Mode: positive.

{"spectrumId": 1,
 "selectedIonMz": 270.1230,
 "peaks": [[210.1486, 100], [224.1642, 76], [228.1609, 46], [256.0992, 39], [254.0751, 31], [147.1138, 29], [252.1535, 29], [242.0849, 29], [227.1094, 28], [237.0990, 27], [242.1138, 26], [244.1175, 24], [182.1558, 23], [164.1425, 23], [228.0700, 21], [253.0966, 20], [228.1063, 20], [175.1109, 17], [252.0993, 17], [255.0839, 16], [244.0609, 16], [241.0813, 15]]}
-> Neutral losses: NH3 to 253.0966. Observed at 3.0 min.

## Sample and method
Acquired on: Xevo TQ MS
Run type: pooled QC
Title: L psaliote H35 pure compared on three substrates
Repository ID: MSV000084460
